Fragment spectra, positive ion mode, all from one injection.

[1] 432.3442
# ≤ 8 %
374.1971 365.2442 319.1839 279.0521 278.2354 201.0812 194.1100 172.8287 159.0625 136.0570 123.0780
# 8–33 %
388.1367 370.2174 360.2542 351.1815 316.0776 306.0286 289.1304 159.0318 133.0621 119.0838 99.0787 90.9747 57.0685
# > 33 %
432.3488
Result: Tentative composition C27H46NO3+. This scan alone may not settle the call. RT = 104 s

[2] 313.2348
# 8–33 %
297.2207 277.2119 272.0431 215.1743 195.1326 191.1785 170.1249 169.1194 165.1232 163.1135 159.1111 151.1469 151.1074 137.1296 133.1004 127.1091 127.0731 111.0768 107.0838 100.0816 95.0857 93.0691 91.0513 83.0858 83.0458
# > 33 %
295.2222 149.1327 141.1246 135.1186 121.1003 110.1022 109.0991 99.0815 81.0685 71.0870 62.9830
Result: Tentative composition C18H33O4+. Some main peaks are unassigned, so the spectrum may be mixed. RT = 112 s

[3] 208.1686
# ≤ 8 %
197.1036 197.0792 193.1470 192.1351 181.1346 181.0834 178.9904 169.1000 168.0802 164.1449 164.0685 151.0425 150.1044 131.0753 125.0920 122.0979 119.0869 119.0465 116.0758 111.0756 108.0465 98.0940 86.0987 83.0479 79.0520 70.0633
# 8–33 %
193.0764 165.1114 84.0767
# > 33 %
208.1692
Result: Tentative composition C13H22NO+. This scan alone may not settle the call. RT = 87 s

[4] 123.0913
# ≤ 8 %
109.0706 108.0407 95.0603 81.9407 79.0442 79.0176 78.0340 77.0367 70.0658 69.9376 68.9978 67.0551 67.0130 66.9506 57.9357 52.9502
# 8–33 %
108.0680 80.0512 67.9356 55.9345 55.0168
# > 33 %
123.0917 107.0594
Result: Likely formula C7H10N2 ([M+H]+, ion C7H11N2+). RT = 29 s

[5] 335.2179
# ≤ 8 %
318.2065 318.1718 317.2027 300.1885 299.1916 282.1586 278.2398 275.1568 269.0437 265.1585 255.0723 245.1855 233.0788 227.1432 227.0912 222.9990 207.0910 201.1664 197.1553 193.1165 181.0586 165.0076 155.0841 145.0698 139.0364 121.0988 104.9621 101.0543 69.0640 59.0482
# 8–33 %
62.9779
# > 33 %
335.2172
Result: Tentative composition C18H32NaO4+. This ion alone may not settle the call. RT = 119 s

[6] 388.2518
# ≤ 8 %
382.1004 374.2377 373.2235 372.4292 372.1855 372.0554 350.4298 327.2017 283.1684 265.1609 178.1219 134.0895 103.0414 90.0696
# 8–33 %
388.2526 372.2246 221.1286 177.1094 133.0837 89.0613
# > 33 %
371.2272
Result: Composition C16H38NO9+; not identified further. Likely class: Organooxygen compounds. This scan alone may not settle the call. RT = 59 s.
Annotated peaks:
  388.2526 = C16H38NO9+ precursor
  372.2246 = C15H34NO9+ loss of CH4
  371.2272 = C16H35O9+ loss of NH3

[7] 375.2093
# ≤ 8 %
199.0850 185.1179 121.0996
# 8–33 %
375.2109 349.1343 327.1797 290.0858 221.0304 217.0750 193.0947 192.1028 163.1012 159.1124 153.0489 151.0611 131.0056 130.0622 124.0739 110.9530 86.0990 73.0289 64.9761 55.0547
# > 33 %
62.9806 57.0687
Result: By mass alone: 73.0289 C3H5O2+, 57.0687 C4H9+, 55.0547 C4H7+. No formula scored well. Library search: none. RT = 101 s

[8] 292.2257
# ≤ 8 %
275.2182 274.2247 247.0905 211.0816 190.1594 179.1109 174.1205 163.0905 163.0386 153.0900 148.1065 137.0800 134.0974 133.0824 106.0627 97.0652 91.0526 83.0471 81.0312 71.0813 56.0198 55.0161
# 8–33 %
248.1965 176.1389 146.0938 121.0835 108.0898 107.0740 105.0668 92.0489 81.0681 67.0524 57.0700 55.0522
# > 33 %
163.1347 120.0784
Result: Tentative composition C18H30NO2+. Some main peaks are unassigned, so the spectrum may be mixed. RT = 97 s

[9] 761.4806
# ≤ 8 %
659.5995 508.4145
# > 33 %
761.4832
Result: [M+Na]+ of C41H70O11; a weak lead is COC1CC(CCC2CCC(C)C(C(C)C(=O)O)O2)OC2(OC(C)(C3CCC(C)(C4OC(C5OC(O)(CO)C(C)CC5C)CC4C)O3)CC2C)C1C or something close to it. This ion alone may not settle the call. RT = 177 s

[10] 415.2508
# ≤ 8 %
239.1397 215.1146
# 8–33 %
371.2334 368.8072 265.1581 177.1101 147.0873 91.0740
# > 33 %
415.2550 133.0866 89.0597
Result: Likely Nonaethylene glycol, OCCOCCOCCOCCOCCOCCOCCOCCOCCO (C18H38O10, [M+H]+). Likely class: Organooxygen compounds. RT = 62 s.
Annotated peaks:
  415.2550 = C18H39O10+ precursor
  177.1101 = C8H17O4+
  133.0866 = C6H13O3+
  91.0740 = C4H11O2+
  89.0597 = C4H9O2+
Ranked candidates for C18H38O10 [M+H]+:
  Nonaethylene glycol, OCCOCCOCCOCCOCCOCCOCCOCCOCCO 81%
  none of these 19%

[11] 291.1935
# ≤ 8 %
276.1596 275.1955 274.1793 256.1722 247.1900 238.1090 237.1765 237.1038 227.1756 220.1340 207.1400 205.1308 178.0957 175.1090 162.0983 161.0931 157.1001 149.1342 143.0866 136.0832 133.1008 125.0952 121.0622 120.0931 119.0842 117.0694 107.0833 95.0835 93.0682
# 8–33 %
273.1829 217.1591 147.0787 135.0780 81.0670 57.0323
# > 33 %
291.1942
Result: Tentative composition C18H27O3+. RT = 114 s

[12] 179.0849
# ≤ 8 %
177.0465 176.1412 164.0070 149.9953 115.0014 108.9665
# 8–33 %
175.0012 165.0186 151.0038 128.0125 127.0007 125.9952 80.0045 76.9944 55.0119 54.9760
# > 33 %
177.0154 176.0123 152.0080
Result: Composition C14H11+; not identified further. This scan alone may not settle the call. RT = 137 s

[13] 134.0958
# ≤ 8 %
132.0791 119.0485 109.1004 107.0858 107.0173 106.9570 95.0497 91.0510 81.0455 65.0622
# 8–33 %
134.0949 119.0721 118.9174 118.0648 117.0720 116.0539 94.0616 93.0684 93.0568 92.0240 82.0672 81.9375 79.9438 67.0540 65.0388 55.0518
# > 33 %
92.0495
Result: Likely formula C9H11N ([M+H]+, ion C9H12N+). RT = 71 s.
Annotated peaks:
  134.0949 = C9H12N+ precursor
  118.0648 = C8H8N+ loss of CH4
  93.0684 = C7H9+ loss of C2H3N
  92.0495 = C6H6N+ loss of C3H6
  67.0540 = C5H7+ loss of C4H5N
  65.0388 = C5H5+ loss of C4H7N

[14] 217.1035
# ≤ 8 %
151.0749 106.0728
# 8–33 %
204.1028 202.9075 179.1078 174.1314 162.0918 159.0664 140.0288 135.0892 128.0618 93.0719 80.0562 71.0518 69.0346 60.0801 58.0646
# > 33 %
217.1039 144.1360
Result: By mass alone: 69.0346 C4H5O+, 60.0801 C3H10N+, 58.0646 C3H8N+. No formula scored well. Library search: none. RT = 25 s

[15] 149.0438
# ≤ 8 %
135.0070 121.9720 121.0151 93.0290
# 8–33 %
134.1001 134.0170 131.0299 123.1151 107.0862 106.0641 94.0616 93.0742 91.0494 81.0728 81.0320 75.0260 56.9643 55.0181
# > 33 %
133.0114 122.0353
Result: By mass alone: 55.0181 C3H3O+. No formula scored well. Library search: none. RT = 79 s

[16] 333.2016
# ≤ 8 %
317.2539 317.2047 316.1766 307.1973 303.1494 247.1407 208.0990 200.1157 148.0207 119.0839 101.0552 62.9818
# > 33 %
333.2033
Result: Tentative composition C18H30NaO4+. This ion alone may not settle the call. RT = 124 s

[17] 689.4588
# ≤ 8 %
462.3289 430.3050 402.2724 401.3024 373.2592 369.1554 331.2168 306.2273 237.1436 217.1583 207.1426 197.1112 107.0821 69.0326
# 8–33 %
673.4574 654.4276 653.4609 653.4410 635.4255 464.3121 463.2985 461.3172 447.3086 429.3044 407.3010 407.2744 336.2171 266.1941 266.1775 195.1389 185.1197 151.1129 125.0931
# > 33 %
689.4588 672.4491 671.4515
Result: Neutral losses: H2O to 671.4515, 2 H2O to 653.4410. By mass alone: 151.1129 C10H15O+. No formula scored well. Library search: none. RT = 184 s

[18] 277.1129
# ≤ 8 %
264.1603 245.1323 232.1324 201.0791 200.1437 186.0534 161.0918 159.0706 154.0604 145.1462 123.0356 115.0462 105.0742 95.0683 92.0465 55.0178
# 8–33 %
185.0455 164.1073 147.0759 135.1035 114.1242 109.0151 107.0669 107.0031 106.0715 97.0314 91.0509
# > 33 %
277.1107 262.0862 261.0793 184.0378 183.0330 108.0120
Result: Composition C19H18P+; not identified further. RT = 97 s

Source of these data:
Sample origin: Antarctic bacteria
Mass spectrometer: Agilent QTOF
Study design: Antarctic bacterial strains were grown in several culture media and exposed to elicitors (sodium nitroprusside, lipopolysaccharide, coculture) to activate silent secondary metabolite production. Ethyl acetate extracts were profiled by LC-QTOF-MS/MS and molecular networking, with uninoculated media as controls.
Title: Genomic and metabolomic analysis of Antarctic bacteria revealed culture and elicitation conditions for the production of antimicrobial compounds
